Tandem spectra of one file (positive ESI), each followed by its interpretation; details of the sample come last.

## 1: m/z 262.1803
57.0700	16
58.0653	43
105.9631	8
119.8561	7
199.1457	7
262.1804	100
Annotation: Composition C16H24NO2+; not identified further. (p = 0.99). tR 494 s.
Peak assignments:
57.0700: C4H9+
58.0653: C3H8N+
262.1804: precursor
Candidates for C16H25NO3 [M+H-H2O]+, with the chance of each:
Axomadol, COc1cccc(C2(O)CC(O)CCC2CN(C)C)c1, p=0.30
not listed, p=0.70

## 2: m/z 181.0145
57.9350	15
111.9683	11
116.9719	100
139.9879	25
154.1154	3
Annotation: Likely inorganic or metal-containing ion. (p = 0.80). tR 491 s.

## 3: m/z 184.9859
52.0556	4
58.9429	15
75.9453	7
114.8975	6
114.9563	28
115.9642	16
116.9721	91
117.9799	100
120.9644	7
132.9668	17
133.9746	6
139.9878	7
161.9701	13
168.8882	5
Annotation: Likely inorganic or metal-containing ion. (p = 0.80). tR 488 s.

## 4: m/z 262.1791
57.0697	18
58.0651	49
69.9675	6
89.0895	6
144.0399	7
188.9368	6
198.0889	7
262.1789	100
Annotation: Composition C16H24NO2+; not identified further. A better scan would help confirm this. (p = 0.96). tR 507 s.
Peak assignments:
57.0697: C4H9+
58.0651: C3H8N+
262.1789: precursor
Candidates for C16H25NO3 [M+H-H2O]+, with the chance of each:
Axomadol, COc1cccc(C2(O)CC(O)CCC2CN(C)C)c1, p=0.26
not listed, p=0.74

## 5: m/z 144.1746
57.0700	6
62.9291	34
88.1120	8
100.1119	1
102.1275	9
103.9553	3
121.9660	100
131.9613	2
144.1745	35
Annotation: Ion formula probably C9H22N+. Much of the strong signal is not assigned to this ion. tR 496 s.

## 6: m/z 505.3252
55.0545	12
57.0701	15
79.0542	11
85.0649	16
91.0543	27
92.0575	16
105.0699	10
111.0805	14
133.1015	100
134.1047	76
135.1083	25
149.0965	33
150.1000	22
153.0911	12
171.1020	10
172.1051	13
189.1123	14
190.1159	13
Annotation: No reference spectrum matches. No confident formula. Low-mass fragments fit 171.1020 C9H15O3+, 149.0965 C10H13O+, 133.1015 C10H13+, 111.0805 C7H11O+, 105.0699 C8H9+, 91.0543 C7H7+, 85.0649 C5H9O+, 79.0542 C6H7+, 57.0701 C4H9+, 55.0545 C4H7+. Commonly read as 91.0543 (benzyl or tropylium), though other structures fit. tR 489 s.

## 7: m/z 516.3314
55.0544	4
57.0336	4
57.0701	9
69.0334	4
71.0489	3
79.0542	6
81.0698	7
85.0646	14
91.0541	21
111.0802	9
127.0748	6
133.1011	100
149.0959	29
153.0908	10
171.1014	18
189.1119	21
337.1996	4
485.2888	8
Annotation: Ion C30H46NO6+, likely [M+NH4]+ of C30H42O6; structure open. (p = 0.75). tR 496 s.
Peak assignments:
57.0701: C4H9+
69.0334: C4H5O+
79.0542: C6H7+
81.0698: C6H9+
85.0646: C5H9O+
91.0541: C7H7+
111.0802: C7H11O+
127.0748: C7H11O2+
133.1011: C10H13+
149.0959: C10H13O+
153.0908: C9H13O2+
171.1014: C9H15O3+
189.1119: C9H17O4+
337.1996: C19H29O5+
485.2888: C29H41O6+

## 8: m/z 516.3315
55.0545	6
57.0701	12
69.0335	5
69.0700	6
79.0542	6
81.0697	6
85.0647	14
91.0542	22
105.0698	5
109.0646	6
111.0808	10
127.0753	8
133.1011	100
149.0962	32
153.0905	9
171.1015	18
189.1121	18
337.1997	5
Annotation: Ion C30H46NO6+, likely [M+NH4]+ of C30H42O6; structure open. (p = 0.75). tR 492 s.
Peak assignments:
55.0545: C4H7+
57.0701: C4H9+
69.0335: C4H5O+
69.0700: C5H9+
79.0542: C6H7+
81.0697: C6H9+
85.0647: C5H9O+
91.0542: C7H7+
105.0698: C8H9+
109.0646: C7H9O+
111.0808: C7H11O+
127.0753: C7H11O2+
133.1011: C10H13+
149.0962: C10H13O+
153.0905: C9H13O2+
171.1015: C9H15O3+
189.1121: C9H17O4+
337.1997: C19H29O5+

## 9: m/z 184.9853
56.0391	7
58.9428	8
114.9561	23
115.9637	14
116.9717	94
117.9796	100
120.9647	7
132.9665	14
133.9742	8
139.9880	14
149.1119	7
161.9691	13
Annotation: Likely inorganic or metal-containing ion. (p = 0.80). tR 496 s.

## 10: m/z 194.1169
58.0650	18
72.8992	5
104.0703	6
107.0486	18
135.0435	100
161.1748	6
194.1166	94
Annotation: [M]+ of C11H16NO2; best candidate, uncertain: (4-carboxyphenyl)methyl-trimethylazanium, C[N+](C)(C)Cc1ccc(C(=O)O)cc1. (p = 0.57). tR 508 s.
Peak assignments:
58.0650: C3H8N+
104.0703: C4H10NO2+
107.0486: C7H7O+
135.0435: C8H7O2+
194.1166: precursor
Candidates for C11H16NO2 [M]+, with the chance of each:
(4-carboxyphenyl)methyl-trimethylazanium, C[N+](C)(C)Cc1ccc(C(=O)O)cc1, p=0.57
(3-carboxyphenyl)methyl-trimethylazanium, C[N+](C)(C)Cc1cccc(C(=O)O)c1, p=0.06
not listed, p=0.37

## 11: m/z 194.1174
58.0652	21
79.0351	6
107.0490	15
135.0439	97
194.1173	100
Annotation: [M]+ of C11H16NO2; best candidate, uncertain: (4-carboxyphenyl)methyl-trimethylazanium, C[N+](C)(C)Cc1ccc(C(=O)O)cc1. (p = 0.58). tR 495 s.
Peak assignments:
58.0652: C3H8N+
107.0490: C7H7O+
135.0439: C8H7O2+
194.1173: precursor
Candidates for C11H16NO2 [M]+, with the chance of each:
(4-carboxyphenyl)methyl-trimethylazanium, C[N+](C)(C)Cc1ccc(C(=O)O)cc1, p=0.58
(3-carboxyphenyl)methyl-trimethylazanium, C[N+](C)(C)Cc1cccc(C(=O)O)c1, p=0.06
not listed, p=0.36

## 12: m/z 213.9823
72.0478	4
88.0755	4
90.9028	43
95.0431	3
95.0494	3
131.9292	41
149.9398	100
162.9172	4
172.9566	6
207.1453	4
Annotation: Likely inorganic or metal-containing ion. (p = 0.80). tR 504 s.

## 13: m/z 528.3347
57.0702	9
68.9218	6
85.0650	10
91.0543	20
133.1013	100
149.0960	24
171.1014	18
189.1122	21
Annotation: Ion formula probably C31H46NO6+. (p = 0.58). tR 490 s.
Peak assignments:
57.0702: C4H9+
85.0650: C5H9O+
91.0543: C7H7+
133.1013: C10H13+
149.0960: C10H13O+
171.1014: C9H15O3+
189.1122: C9H17O4+

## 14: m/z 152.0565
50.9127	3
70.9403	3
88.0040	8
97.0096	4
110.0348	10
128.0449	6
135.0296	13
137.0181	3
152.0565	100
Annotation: Composition C5H6N5O+; not identified further. tR 500 s.

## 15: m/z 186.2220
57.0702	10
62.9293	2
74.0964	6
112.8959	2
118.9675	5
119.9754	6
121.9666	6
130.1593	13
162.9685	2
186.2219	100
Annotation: Composition C12H28N+; not identified further. A better scan would help confirm this. (p = 0.98). tR 489 s.
Peak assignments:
57.0702: C4H9+
74.0964: C4H12N+
130.1593: C8H20N+
186.2219: precursor

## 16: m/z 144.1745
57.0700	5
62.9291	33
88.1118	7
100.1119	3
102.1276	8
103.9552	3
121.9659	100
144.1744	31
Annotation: Ion formula probably C9H22N+. Much of the strong signal is not assigned to this ion. tR 499 s.

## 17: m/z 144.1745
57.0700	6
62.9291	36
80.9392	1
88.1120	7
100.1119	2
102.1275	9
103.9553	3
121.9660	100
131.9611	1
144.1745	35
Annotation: Ion formula probably C9H22N+. Much of the strong signal is not assigned to this ion. tR 492 s.

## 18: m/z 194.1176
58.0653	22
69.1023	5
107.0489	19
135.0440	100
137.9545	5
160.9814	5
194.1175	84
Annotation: [M]+ of C11H16NO2; best candidate, uncertain: (4-carboxyphenyl)methyl-trimethylazanium, C[N+](C)(C)Cc1ccc(C(=O)O)cc1. (p = 0.57). tR 491 s.
Peak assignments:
58.0653: C3H8N+
107.0489: C7H7O+
135.0440: C8H7O2+
194.1175: precursor
Candidates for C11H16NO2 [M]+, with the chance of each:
(4-carboxyphenyl)methyl-trimethylazanium, C[N+](C)(C)Cc1ccc(C(=O)O)cc1, p=0.57
(3-carboxyphenyl)methyl-trimethylazanium, C[N+](C)(C)Cc1cccc(C(=O)O)c1, p=0.06
not listed, p=0.37

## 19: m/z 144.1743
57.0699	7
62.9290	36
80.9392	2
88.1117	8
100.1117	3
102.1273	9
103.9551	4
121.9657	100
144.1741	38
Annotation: Ion formula probably C9H22N+. Much of the strong signal is not assigned to this ion. tR 503 s.

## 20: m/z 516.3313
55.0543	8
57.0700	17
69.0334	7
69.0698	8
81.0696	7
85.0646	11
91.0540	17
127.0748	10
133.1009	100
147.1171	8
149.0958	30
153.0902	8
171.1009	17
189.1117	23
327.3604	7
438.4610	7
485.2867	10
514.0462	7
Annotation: Ion C30H46NO6+, likely [M+NH4]+ of C30H42O6; structure open. (p = 0.73). tR 500 s.
Peak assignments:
55.0543: C4H7+
57.0700: C4H9+
69.0334: C4H5O+
69.0698: C5H9+
81.0696: C6H9+
85.0646: C5H9O+
91.0540: C7H7+
127.0748: C7H11O2+
133.1009: C10H13+
147.1171: C11H15+
149.0958: C10H13O+
153.0902: C9H13O2+
171.1009: C9H15O3+
189.1117: C9H17O4+

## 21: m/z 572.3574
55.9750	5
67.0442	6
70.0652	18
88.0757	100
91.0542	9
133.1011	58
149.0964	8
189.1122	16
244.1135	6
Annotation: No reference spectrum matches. Formula candidates: C26H55NO10P+, score 0.43; C33H50NO7+, score 0.23; C31H51NNaO7+, score 0.21. Low-mass fragments fit 149.0964 C10H13O+, 133.1011 C10H13+, 91.0542 C7H7+, 88.0757 C4H10NO+, 70.0652 C4H8N+. Commonly read as 70.0652 (proline immonium), though other structures fit. tR 491 s.

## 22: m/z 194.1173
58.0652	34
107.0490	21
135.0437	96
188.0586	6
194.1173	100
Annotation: [M]+ of C11H16NO2; best candidate, uncertain: (4-carboxyphenyl)methyl-trimethylazanium, C[N+](C)(C)Cc1ccc(C(=O)O)cc1. (p = 0.58). tR 500 s.
Peak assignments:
58.0652: C3H8N+
107.0490: C7H7O+
135.0437: C8H7O2+
194.1173: precursor
Candidates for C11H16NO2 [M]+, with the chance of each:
(4-carboxyphenyl)methyl-trimethylazanium, C[N+](C)(C)Cc1ccc(C(=O)O)cc1, p=0.58
(3-carboxyphenyl)methyl-trimethylazanium, C[N+](C)(C)Cc1cccc(C(=O)O)c1, p=0.06
not listed, p=0.36

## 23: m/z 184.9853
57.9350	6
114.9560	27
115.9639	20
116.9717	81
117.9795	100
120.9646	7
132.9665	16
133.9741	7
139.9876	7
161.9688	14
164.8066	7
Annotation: Likely inorganic or metal-containing ion. (p = 0.80). tR 500 s.

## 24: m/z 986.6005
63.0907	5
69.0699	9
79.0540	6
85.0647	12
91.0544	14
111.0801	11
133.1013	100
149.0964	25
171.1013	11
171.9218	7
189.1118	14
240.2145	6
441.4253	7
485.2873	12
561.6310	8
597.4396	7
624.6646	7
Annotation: [2M+NH4]+ of C29H40O6, probably CCCc1ccc(C2OC(C(O)CO)C3OC(c4ccc(CCC)cc4)OC(CCC)C3O2)cc1. Likely class: Benzene and substituted derivatives. This ion alone may not settle the call. (p = 0.75). tR 490 s.
Peak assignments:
69.0699: C5H9+
79.0540: C6H7+
85.0647: C5H9O+
91.0544: C7H7+ benzyl/tropylium
111.0801: C7H11O+
133.1013: C10H13+
149.0964: C10H13O+
171.1013: C9H15O3+
189.1118: C9H17O4+

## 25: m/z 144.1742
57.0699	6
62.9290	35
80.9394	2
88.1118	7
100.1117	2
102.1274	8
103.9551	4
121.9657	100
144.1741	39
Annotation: Ion formula probably C9H22N+. Much of the strong signal is not assigned to this ion. tR 506 s.

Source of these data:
Species: Mus musculus
Instrument: Q Exactive
Study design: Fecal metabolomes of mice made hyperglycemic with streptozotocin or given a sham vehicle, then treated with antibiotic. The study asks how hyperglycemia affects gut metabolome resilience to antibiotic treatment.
Material: feces
Strain: C57BL/6J
Method: Q Exactive
Dataset: Hyperglycemic Gut Antibiotic Resilience
Tags: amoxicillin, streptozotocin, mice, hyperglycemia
